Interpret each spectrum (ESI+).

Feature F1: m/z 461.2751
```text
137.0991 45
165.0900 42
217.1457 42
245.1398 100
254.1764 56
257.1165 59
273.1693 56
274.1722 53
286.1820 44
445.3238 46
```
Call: Best ion formula, uncertain: C23H41O9+. A better scan would help confirm this. Much of the strong signal is not assigned to this ion. RT 5.3 min.

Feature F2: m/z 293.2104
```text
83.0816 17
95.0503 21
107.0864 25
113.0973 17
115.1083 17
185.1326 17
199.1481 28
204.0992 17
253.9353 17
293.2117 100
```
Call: Ion formula C18H29O3+; adduct and structure open. RT 5.8 min.

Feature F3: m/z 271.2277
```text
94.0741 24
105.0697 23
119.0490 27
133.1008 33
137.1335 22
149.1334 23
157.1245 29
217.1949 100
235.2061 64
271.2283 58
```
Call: Best ion formula, uncertain: C16H31O3+. RT 6.0 min.

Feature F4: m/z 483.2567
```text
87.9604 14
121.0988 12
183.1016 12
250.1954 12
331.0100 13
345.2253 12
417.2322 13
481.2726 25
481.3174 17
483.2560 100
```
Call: Ion formula C23H40NaO9+; adduct and structure open. This ion alone may not settle the call. RT 5.4 min.

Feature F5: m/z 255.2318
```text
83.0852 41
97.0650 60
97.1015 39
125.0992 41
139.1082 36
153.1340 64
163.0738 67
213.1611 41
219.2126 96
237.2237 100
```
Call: Fragments with one fitting formula: 97.1015 C7H13+, 83.0852 C6H11+. RT 5.9 min.

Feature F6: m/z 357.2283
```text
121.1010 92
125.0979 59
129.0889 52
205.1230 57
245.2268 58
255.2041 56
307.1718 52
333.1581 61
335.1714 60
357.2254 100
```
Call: Fragments with one fitting formula: 121.1010 C9H13+. RT 5.5 min.

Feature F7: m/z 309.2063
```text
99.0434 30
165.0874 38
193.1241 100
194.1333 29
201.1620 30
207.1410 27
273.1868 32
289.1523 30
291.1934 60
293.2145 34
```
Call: Best ion formula, uncertain: C18H29O4+. RT 6.0 min.

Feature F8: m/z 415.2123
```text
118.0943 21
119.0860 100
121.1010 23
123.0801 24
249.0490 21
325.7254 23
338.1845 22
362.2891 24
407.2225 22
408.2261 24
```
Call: Best ion formula, uncertain: C24H31O6+. Much of the strong signal is not assigned to this ion. RT 5.4 min.

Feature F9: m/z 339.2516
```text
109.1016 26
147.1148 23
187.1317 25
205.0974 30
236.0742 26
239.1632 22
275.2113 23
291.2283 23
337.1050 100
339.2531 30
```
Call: Best ion formula, uncertain: C18H36NaO4+. This ion alone may not settle the call. Much of the strong signal is not assigned to this ion. RT 5.7 min.

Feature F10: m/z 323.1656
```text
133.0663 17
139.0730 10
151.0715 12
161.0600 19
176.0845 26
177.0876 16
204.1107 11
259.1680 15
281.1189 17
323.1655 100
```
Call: Best ion formula, uncertain: C21H23O3+. A better scan would help confirm this. RT 5.5 min.

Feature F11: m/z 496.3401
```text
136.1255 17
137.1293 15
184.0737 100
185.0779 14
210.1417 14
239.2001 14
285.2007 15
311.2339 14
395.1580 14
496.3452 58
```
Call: No confident match or formula. RT 6.0 min.

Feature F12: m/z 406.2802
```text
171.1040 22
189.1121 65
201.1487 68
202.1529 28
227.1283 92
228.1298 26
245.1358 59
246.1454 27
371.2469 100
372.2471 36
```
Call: Ion formula C20H40NO7+; adduct and structure open. A better scan would help confirm this. Much of the strong signal is not assigned to this ion. RT 5.7 min.

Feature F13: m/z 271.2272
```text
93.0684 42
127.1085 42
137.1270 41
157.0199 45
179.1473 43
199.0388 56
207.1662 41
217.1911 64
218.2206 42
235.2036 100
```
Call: Ion formula C16H31O3+; adduct and structure open. Much of the strong signal is not assigned to this ion. RT 5.7 min.

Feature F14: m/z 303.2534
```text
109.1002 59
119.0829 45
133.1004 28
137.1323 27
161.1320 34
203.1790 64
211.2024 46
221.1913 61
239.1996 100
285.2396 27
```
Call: Ion formula C17H35O4+; adduct and structure open. Much of the strong signal is not assigned to this ion. RT 6.1 min.

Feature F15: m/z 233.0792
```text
119.0793 28
123.0845 41
151.0738 44 <C7H12NaO2+>
172.0716 44
233.0800 100 <C11H14NaO4+ precursor>
```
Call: Likely formula C11H14O4 ([M+Na]+, ion C11H14NaO4+). A better scan would help confirm this. (p = 0.71). RT 5.9 min.
Structure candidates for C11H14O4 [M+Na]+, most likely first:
- 20% COc1ccc(CCC(=O)O)cc1OC
- 80% other

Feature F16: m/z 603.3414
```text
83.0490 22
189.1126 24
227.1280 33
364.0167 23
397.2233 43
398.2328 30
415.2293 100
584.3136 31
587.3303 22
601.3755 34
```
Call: Best ion formula, uncertain: C30H51O12+. A better scan would help confirm this. RT 5.4 min.

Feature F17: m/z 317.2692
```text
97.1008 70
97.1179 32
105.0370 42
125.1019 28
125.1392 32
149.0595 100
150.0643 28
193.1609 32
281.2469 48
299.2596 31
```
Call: Best ion formula, uncertain: C18H37O4+. Much of the strong signal is not assigned to this ion. RT 5.6 min.

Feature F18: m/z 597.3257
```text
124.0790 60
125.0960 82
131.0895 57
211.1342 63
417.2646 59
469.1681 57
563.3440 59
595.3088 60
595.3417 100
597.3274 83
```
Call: Best ion formula, uncertain: C29H50NaO11+. A better scan would help confirm this. RT 5.5 min.

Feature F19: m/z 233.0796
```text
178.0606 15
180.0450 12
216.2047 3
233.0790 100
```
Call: Best ion formula, uncertain: C11H14NaO4+. A better scan would help confirm this. RT 5.8 min.

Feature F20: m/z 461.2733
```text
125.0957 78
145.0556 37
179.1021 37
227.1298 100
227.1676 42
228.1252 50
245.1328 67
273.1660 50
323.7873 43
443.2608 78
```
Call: Ion formula C23H41O9+; adduct and structure open. A better scan would help confirm this. Much of the strong signal is not assigned to this ion. RT 5.4 min.

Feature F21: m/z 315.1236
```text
105.0346 10 <C7H5O+>
111.1159 6
127.9261 5
130.9068 3
147.1229 4
149.0594 100 <C9H9O2+>
150.0633 16
225.1825 4
263.2378 4
277.2187 4
```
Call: Best ion formula, uncertain: C18H19O5+. (p = 0.57). RT 5.6 min.
Structure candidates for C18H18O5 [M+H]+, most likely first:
- 43% Diethylene glycol dibenzoate, O=C(OCCOCCOC(=O)c1ccccc1)c1ccccc1
- 57% other

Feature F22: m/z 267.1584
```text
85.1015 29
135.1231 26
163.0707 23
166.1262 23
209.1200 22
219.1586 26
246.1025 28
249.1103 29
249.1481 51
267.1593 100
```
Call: Best ion formula, uncertain: C15H23O4+. Much of the strong signal is not assigned to this ion. RT 5.3 min.

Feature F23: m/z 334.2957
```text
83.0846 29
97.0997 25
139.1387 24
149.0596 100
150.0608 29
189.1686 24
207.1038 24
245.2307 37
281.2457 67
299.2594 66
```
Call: Best ion formula, uncertain: C18H40NO4+. Much of the strong signal is not assigned to this ion. RT 5.7 min.

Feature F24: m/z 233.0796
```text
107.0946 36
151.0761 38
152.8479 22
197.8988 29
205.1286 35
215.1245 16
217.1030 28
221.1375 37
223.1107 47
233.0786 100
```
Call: Best ion formula, uncertain: C11H14NaO4+. A better scan would help confirm this. Much of the strong signal is not assigned to this ion. RT 5.8 min.

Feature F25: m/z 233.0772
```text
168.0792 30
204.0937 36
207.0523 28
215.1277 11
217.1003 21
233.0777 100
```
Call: Best ion formula, uncertain: C11H14NaO4+. A better scan would help confirm this. RT 6.0 min.

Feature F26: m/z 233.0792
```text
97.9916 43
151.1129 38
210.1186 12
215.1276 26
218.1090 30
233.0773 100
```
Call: Best ion formula, uncertain: C11H14NaO4+. A better scan would help confirm this. Much of the strong signal is not assigned to this ion. RT 5.9 min.

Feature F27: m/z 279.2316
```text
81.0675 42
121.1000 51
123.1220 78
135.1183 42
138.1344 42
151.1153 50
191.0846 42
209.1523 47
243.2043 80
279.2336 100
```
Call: Best ion formula, uncertain: C18H31O2+. Much of the strong signal is not assigned to this ion. RT 6.1 min.

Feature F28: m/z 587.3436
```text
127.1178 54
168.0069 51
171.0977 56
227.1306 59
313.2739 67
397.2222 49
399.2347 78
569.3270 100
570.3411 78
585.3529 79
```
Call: Best ion formula, uncertain: C30H51O11+. A better scan would help confirm this. RT 5.8 min.

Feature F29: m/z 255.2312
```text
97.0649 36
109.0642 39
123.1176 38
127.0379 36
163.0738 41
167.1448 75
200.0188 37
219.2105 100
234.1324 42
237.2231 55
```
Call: Ion formula C16H31O2+; adduct and structure open. Much of the strong signal is not assigned to this ion. RT 5.9 min.

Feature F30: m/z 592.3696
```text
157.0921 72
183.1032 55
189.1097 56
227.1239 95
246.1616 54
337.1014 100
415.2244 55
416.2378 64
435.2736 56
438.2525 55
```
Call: Best ion formula, uncertain: C29H54NO11+. A better scan would help confirm this. Much of the strong signal is not assigned to this ion. RT 5.6 min.

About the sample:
Organism listed for the study: Homo sapiens
Mass spectrometer: maXis
Study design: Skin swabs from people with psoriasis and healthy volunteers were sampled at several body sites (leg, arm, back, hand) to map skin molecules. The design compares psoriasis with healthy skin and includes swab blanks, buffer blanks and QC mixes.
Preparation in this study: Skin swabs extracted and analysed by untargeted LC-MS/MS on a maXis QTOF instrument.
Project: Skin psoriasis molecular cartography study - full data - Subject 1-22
Keywords: Skin, Psoriasis
Accession: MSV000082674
